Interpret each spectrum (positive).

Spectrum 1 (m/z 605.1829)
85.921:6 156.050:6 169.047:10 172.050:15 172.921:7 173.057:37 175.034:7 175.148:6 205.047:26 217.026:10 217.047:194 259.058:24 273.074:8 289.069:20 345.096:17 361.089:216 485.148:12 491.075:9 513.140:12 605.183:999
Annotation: Ion C27H34NaO14+, likely [M+Na]+ of C27H34O14; structure open. (p = 0.72). RT = 2.9 min.
Peak formulas, by exact mass: 169.047 = C6H10NaO4+ | 173.057 = C9H10NaO2+ | 205.047 = C9H10NaO4+ | 217.047 = C10H10NaO4+ | 259.058 = C12H12NaO5+ | 289.069 = C13H14NaO6+ | 361.089 = C16H18NaO8+ | 513.140 = C26H25O11+ (loss of CH9NaO3) | 605.183 = precursor

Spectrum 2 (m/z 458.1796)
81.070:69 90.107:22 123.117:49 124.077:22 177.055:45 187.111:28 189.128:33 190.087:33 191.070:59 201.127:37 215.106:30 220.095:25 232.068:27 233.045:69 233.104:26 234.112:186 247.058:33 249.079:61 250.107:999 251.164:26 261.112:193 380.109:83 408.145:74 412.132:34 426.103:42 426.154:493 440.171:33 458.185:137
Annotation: Best ion formula, uncertain: C24H28NO8+. A better scan would help confirm this. (p = 0.65). RT = 3.2 min.
Peak formulas, by exact mass: 81.070 = C6H9+ | 123.117 = C9H15+ | 177.055 = C10H9O3+ | 191.070 = C11H11O3+ | 233.045 = C12H9O5+ | 234.112 = C13H16NO3+ | 250.107 = C13H16NO4+ | 261.112 = C15H17O4+ (loss of C9H11NO4) | 408.145 = C23H22NO6+ (loss of CH6O2) | 426.154 = C23H24NO7+ (loss of CH4O) | 458.185 = precursor

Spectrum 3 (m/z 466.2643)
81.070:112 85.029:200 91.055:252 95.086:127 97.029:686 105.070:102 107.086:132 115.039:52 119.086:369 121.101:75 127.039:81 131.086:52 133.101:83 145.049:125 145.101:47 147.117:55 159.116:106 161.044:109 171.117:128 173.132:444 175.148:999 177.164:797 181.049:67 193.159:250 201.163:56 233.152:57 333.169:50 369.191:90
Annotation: Best ion formula, uncertain: C21H40NO10+. (p = 0.59). RT = 2.9 min.
Peak formulas, by exact mass: 81.070 = C6H9+ | 85.029 = C4H5O2+ | 91.055 = C7H7+ | 95.086 = C7H11+ | 97.029 = C5H5O2+ | 105.070 = C8H9+ | 107.086 = C8H11+ | 115.039 = C5H7O3+ | 119.086 = C9H11+ | 121.101 = C9H13+ | 127.039 = C6H7O3+ | 131.086 = C10H11+ | 133.101 = C10H13+ | 145.049 = C6H9O4+ | 145.101 = C11H13+ | 147.117 = C11H15+ | 159.116 = C12H15+ | 161.044 = C6H9O5+ | 171.117 = C13H15+ | 173.132 = C13H17+ | 175.148 = C13H19+ | 177.164 = C13H21+ | 181.049 = C9H9O4+ | 193.159 = C13H21O+ | 201.163 = C15H21+ | 333.169 = C19H25O5+ (loss of C2H15NO5) | 369.191 = C19H29O7+ (loss of C2H11NO3)

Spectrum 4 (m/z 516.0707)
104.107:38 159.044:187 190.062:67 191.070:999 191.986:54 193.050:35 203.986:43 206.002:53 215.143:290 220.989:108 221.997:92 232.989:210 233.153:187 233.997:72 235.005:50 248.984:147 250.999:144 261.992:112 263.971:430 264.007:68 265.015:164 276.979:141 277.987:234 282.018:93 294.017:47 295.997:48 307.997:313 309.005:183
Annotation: Reads as metal adduct ion. (p = 0.53). RT = 3.3 min

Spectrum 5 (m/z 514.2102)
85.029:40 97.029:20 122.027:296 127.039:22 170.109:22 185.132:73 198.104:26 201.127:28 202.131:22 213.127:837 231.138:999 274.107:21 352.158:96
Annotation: Ion C24H36NO9S+, likely [M+H]+ of C24H35NO9S; structure open. (p = 0.86). RT = 2.9 min.
Peak formulas, by exact mass: 85.029 = C4H5O2+ | 122.027 = C3H8NO2S+ | 185.132 = C14H17+ | 213.127 = C15H17O+ | 231.138 = C15H19O2+ | 352.158 = C18H26NO4S+ (loss of C6H10O5)

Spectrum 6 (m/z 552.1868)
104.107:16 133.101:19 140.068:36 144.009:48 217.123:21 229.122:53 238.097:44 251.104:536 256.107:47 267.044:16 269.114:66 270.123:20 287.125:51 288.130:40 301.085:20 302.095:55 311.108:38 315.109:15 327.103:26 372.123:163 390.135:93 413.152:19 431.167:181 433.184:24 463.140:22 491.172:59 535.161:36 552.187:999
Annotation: Ion C24H35NNaO10S+, likely [M+Na]+ of C24H35NO10S; structure open. Another ion of the same compound would help confirm this. (p = 0.80). RT = 2.9 min.
Peak formulas, by exact mass: 140.068 = C5H11NNaO2+ | 144.009 = C3H7NNaO2S+ | 229.122 = C15H17O2+ | 251.104 = C15H16NaO2+ | 269.114 = C15H18NaO3+ | 287.125 = C15H20NaO4+ | 302.095 = C15H19NaO3S+• | 311.108 = C17H20NaO2S+ | 327.103 = C17H20NaO3S+ | 372.123 = C18H23NNaO4S+ (loss of C6H12O6) | 390.135 = C18H25NNaO5S+ (loss of C6H10O5) | 431.167 = C21H28NaO8+ (loss of C3H7NO2S) | 433.184 = C21H30NaO8+ (loss of C3H5NO2S) | 463.140 = C21H28NaO8S+ (loss of C3H7NO2) | 491.172 = C23H32NaO8S+ (loss of CH3NO2) | 535.161 = C24H32NaO10S+ (loss of NH3) | 552.187 = precursor

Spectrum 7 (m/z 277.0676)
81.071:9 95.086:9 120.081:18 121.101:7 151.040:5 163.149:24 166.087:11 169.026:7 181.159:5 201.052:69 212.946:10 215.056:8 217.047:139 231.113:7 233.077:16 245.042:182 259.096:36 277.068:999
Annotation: Best ion formula, uncertain: C12H14NaO6+. Another ion of the same compound would help confirm this. (p = 0.71). RT = 3.2 min.
Peak formulas, by exact mass: 81.071 = C6H9+ (loss of C6H5NaO6) | 95.086 = C7H11+ (loss of C5H3NaO6) | 121.101 = C9H13+ (loss of C3HNaO6) | 201.052 = C10H10NaO3+ (loss of C2H4O3) | 217.047 = C10H10NaO4+ (loss of C2H4O2) | 245.042 = C11H10NaO5+ (loss of CH4O) | 277.068 = precursor

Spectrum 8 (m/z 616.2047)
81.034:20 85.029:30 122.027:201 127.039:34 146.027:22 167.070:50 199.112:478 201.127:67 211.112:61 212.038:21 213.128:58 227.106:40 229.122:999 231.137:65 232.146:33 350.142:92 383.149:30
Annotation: Ion C27H38NO13S+, likely [M+H]+ of C27H37NO13S; structure open. (p = 0.71). RT = 3.1 min.
Peak formulas, by exact mass: 122.027 = C3H8NO2S+ | 167.070 = C9H11O3+ | 199.112 = C14H15O+ | 201.127 = C14H17O+ | 211.112 = C15H15O+ | 213.128 = C15H17O+ | 227.106 = C15H15O2+ | 229.122 = C15H17O2+ | 231.137 = C15H19O2+ | 350.142 = C18H24NO4S+

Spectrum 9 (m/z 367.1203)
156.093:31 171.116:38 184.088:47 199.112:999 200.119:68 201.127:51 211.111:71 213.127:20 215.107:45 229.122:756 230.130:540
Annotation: Ranked ion formulas (unconfirmed): C20H20N2O3P+, score 0.16; C18H23O6S+, score 0.15. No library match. RT = 3.0 min

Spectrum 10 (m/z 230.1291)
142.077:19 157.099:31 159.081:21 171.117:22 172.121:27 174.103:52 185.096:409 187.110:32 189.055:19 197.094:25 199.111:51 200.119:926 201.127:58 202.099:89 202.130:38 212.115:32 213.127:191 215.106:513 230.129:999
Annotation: Ion C13H16N3O+, likely [M+H]+ of C13H15N3O; structure open. RT = 3.0 min

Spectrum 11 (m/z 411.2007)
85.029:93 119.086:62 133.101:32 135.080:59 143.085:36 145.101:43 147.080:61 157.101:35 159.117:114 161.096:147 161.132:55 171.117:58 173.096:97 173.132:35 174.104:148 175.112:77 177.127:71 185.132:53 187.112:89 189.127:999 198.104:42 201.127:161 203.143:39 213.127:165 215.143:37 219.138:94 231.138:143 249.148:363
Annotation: Ion C21H31O8+, likely [M+H]+ of C21H30O8; structure open. (p = 0.77). RT = 3.1 min.
Peak formulas, by exact mass: 85.029 = C4H5O2+ | 119.086 = C9H11+ | 135.080 = C9H11O+ | 145.101 = C11H13+ | 147.080 = C10H11O+ | 159.117 = C12H15+ | 161.096 = C11H13O+ | 161.132 = C12H17+ | 171.117 = C13H15+ | 173.096 = C12H13O+ | 174.104 = C12H14O+• | 175.112 = C12H15O+ | 177.127 = C12H17O+ | 185.132 = C14H17+ | 187.112 = C13H15O+ | 189.127 = C13H17O+ | 201.127 = C14H17O+ | 213.127 = C15H17O+ (loss of C6H14O7) | 219.138 = C14H19O2+ (loss of C7H12O6) | 231.138 = C15H19O2+ (loss of C6H12O6) | 249.148 = C15H21O3+ (loss of C6H10O5)

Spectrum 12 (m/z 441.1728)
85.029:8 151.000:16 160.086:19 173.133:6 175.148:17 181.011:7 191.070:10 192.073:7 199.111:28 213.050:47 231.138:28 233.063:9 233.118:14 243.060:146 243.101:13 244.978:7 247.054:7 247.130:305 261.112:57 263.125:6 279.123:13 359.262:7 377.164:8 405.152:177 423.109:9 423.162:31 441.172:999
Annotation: Best ion formula, uncertain: C19H30NaO10+. (p = 0.66). RT = 3.1 min.
Peak formulas, by exact mass: 151.000 = C5H4NaO4+ | 175.148 = C13H19+ | 231.138 = C15H19O2+ | 233.118 = C14H17O3+ | 247.130 = C13H20NaO3+ (loss of C6H10O7) | 279.123 = C15H19O5+ (loss of C4H11NaO5) | 423.162 = C19H28NaO9+ (loss of H2O) | 441.172 = precursor
Ranked candidates for C19H30O10 [M+Na]+: 0.23 O=C(O)CCCCCCCCC1OC(O)CC1C1(O)C(=O)OC2C(O)COC21O | 0.77 something else

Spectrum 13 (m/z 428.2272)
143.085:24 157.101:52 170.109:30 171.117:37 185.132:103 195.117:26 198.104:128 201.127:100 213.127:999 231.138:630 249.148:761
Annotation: [M+NH4]+ of C21H30O8; a weak lead is Pteroside D, Cc1cc2c(c(C)c1CCOC1OC(CO)C(O)C(O)C1O)C(=O)C(C)(C)C2O or something close to it. (p = 0.50). RT = 3.3 min.
Peak formulas, by exact mass: 157.101 = C12H13+ | 185.132 = C14H17+ | 198.104 = C14H14O+• | 201.127 = C14H17O+ | 213.127 = C15H17O+ | 231.138 = C15H19O2+ (loss of C6H15NO6) | 249.148 = C15H21O3+ (loss of C6H13NO5)
Ranked candidates for C21H30O8 [M+NH4]+: 0.31 Pteroside D, Cc1cc2c(c(C)c1CCOC1OC(CO)C(O)C(O)C1O)C(=O)C(C)(C)C2O | 0.24 Pteroside A, Cc1cc2c(c(C)c1CCOC1OC(CO)C(O)C(O)C1O)C(=O)C(C)(CO)C2 | 0.04 Cc1cc2c(c(CO)c1CCOC1OC(CO)C(O)C(O)C1O)C(=O)C(C)C2C | 0.41 something else

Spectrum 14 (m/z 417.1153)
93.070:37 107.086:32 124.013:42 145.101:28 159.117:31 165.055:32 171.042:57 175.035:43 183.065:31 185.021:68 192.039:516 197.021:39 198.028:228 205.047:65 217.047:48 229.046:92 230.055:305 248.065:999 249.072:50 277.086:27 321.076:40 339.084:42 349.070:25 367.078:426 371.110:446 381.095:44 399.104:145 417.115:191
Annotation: Ion C19H22NaO9+, likely [M+Na]+ of C19H22O9; structure open. (p = 0.85). RT = 3.1 min.
Peak formulas, by exact mass: 171.042 = C9H8NaO2+ | 185.021 = C9H6NaO3+ | 192.039 = C8H9NaO4+• | 198.028 = C10H7NaO3+• | 205.047 = C9H10NaO4+ | 217.047 = C10H10NaO4+ | 230.055 = C11H11NaO4+• | 248.065 = C11H13NaO5+• | 339.084 = C17H16NaO6+ (loss of C2H6O3) | 371.110 = C18H20NaO7+ (loss of CH2O2) | 399.104 = C19H20NaO8+ (loss of H2O) | 417.115 = precursor

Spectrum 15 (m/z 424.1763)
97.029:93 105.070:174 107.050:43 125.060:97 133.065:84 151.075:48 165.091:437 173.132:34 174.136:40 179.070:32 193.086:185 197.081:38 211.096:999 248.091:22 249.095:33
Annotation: Low-mass fragments fit 125.060 C7H9O2+, 105.070 C8H9+, 97.029 C5H5O2+. No formula scored well. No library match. RT = 3.2 min

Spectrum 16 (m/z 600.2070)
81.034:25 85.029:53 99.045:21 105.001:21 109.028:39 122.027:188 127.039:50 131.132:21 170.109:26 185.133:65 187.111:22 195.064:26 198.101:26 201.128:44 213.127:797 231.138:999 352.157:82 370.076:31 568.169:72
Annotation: Low-mass fragments fit 127.039 C6H7O3+, 85.029 C4H5O2+. No formula scored well. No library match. RT = 3.2 min

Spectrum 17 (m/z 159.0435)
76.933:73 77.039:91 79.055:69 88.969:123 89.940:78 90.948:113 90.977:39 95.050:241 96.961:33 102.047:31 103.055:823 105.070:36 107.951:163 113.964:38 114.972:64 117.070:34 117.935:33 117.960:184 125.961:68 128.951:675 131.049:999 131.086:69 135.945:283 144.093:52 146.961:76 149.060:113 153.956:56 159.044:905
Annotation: Best ion formula, uncertain: C10H7O2+. RT = 3.3 min

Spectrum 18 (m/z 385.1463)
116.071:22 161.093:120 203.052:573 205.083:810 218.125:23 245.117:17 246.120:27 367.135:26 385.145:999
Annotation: [M+Na]+ of C16H26O9; probably CC1=C(COC2OC(CO)C(O)C(O)C2O)C(C(CO)C(=O)O)CC1 or a near isomer. (p = 0.79). RT = 2.9 min.
Peak formulas, by exact mass: 161.093 = C9H14NaO+ | 203.052 = C6H12NaO6+ (loss of C10H14O3) | 205.083 = C10H14NaO3+ (loss of C6H12O6) | 385.145 = precursor
Ranked candidates for C16H26O9 [M+Na]+: 0.79 CC1=C(COC2OC(CO)C(O)C(O)C2O)C(C(CO)C(=O)O)CC1 | 0.04 CC(O)(COC1OC(CO)C(O)C(O)C1O)C1=C(C(=O)O)CCCC1 | 0.17 something else

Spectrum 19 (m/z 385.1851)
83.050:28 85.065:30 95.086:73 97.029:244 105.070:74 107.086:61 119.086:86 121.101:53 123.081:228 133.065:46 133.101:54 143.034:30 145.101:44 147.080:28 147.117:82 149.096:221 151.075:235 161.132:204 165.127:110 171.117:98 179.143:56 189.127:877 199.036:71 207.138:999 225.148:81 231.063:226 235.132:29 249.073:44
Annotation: Ion C19H29O8+, likely [M+H]+ of C19H28O8; structure open. (p = 0.75). RT = 3.3 min.
Peak formulas, by exact mass: 95.086 = C7H11+ | 97.029 = C5H5O2+ | 105.070 = C8H9+ | 107.086 = C8H11+ | 119.086 = C9H11+ | 121.101 = C9H13+ | 123.081 = C8H11O+ | 133.065 = C9H9O+ | 133.101 = C10H13+ | 145.101 = C11H13+ | 147.117 = C11H15+ | 149.096 = C10H13O+ | 151.075 = C9H11O2+ | 161.132 = C12H17+ | 165.127 = C11H17O+ | 171.117 = C13H15+ | 179.143 = C12H19O+ | 189.127 = C13H17O+ (loss of C6H12O7) | 207.138 = C13H19O2+ (loss of C6H10O6) | 225.148 = C13H21O3+ (loss of C6H8O5)

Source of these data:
Sample origin: Stachytarpheta cayennensis
MS platform: Q Exactive
This injection: method: C18 reverse phase, positive mode, Q Exactive; material: plant; latitude and longitude as deposited: 21.59 N, 157.96 W; extract: methanol-water (4:1)
Dataset: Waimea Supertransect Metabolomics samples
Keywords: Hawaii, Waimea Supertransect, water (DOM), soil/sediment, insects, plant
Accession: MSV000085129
